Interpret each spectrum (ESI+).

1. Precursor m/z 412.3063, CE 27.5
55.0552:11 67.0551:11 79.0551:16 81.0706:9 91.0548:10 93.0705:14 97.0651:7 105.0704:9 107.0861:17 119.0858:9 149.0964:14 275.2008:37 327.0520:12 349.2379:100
Peaks explained: 349.2379 C21H33O4+, 107.0861 C8H11+. C23H42NO5+; most likely C23H38O5 as [M+NH4]+. No structure assigned.

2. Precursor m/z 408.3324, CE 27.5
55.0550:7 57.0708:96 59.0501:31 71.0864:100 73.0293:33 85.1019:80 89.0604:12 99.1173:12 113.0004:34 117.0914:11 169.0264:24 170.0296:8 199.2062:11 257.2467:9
C21H46NO6+; most likely C21H42O6 as [M+NH4]+. No structure assigned.
Structure candidates for C21H42O6 [M+NH4]+, most likely first: 2-[2-[2-(2-dodecoxyethoxy)ethoxy]ethoxy]ethyl formate, CCCCCCCCCCCCOCCOCCOCCOCCOC=O 15% | other 85%

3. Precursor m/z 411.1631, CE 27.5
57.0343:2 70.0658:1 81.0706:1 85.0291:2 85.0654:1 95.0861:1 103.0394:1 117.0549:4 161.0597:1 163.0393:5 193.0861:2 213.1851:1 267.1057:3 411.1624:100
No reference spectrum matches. No formula scored well. Low-mass fragments fit 117.0549 C5H9O3+, 85.0291 C4H5O2+, 70.0658 C4H8N+. Commonly read as 70.0658 (proline immonium), though other structures fit.

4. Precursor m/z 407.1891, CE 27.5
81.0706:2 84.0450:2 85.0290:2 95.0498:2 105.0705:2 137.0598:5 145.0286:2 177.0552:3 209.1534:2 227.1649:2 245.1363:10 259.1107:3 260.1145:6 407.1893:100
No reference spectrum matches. No formula scored well. Neutral losses: C6H10O5 to 245.1363. Low-mass fragments fit 105.0705 C8H9+, 85.0290 C4H5O2+, 81.0706 C6H9+.

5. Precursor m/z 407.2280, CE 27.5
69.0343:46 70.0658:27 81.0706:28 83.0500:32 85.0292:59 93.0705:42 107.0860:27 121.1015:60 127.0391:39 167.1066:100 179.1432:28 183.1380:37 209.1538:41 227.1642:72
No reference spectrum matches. No formula scored well. Neutral losses: C6H12O6 to 227.1642. Low-mass fragments fit 127.0391 C6H7O3+, 121.1015 C9H13+, 93.0705 C7H9+.

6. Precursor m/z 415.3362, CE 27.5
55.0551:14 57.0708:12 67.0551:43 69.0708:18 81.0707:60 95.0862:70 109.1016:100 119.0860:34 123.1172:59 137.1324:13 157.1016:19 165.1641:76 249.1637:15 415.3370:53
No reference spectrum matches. Ranked ion formulas (unconfirmed): C31H43+, score 0.79. Under C31H43+: fragments: 165.1641 C12H21+, 123.1172 C9H15+, 109.1016 C8H13+, 95.0862 C7H11+, 81.0707 C6H9+, 67.0551 C5H7+.

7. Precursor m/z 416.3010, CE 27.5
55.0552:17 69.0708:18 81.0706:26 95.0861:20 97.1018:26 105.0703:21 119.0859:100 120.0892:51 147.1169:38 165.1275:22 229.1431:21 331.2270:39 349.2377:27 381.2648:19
C22H42NO6+; most likely C22H38O6 as [M+NH4]+. No structure assigned.

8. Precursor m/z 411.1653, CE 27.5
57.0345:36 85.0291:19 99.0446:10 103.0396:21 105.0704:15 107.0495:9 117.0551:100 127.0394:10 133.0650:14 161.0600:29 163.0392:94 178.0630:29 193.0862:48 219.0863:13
Peaks explained: 193.0862 C11H13O3+, 163.0392 C9H7O3+, 117.0551 C5H9O3+, 57.0345 C3H5O+. C20H27O9+; most likely C20H26O9 as [M+H]+. No structure assigned.

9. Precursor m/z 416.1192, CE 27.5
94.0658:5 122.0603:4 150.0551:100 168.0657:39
Assigned ions: 168.0657 C8H10NO3+, 150.0551 C8H8NO2+. Ion formula probably C17H22NO11+.

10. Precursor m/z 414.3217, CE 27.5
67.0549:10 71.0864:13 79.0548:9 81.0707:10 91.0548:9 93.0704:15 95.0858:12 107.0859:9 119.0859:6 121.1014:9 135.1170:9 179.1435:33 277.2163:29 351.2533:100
C23H44NO5+; most likely C23H40O5 as [M+NH4]+. No structure assigned.

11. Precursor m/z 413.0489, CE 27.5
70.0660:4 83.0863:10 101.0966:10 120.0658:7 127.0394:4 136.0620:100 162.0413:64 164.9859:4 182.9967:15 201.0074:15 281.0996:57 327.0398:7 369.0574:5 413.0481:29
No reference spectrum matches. No formula scored well. Low-mass fragments fit 162.0413 C6H4N5O+, 136.0620 C5H6N5+, 83.0863 C6H11+. Commonly read as 136.0620 (protonated adenine), though other structures fit.

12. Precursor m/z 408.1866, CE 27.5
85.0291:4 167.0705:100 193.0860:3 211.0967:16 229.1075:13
[M+NH4]+ of C17H26O10; a weak lead is COc1cc(CC(O)CO)cc(OC)c1OC1OC(CO)C(O)C(O)C1O or something close to it.
Structure candidates for C17H26O10 [M+NH4]+, most likely first: COc1cc(CC(O)CO)cc(OC)c1OC1OC(CO)C(O)C(O)C1O 52% | Todatriol glucoside, COc1cc(CC(O)COC2OC(CO)C(O)C(O)C2O)cc(O)c1OC 10% | COc1cc(CC(O)COC2OC(CO)C(O)C(O)C2O)cc(OC)c1O 6% | other 32%

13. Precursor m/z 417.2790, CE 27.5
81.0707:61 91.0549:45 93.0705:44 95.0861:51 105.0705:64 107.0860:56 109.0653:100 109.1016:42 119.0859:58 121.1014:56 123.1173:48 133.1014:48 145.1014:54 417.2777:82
Ion formula probably C29H37O2+.

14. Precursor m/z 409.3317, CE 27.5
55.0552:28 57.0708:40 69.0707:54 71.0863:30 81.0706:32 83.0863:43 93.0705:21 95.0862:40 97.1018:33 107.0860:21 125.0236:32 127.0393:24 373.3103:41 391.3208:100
Fragment formulas: 391.3208 C25H43O3+, 83.0863 C6H11+, 69.0707 C5H9+. C25H45O4+; most likely C25H44O4 as [M+H]+. No structure assigned.

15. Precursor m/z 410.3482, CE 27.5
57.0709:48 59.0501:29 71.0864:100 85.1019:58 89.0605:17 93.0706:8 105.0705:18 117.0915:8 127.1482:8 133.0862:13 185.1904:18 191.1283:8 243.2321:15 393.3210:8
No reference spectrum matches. No formula scored well. Low-mass fragments fit 105.0705 C8H9+, 89.0605 C4H9O2+, 85.1019 C6H13+. Commonly read as 89.0605 (polyethylene glycol unit), though other structures fit.
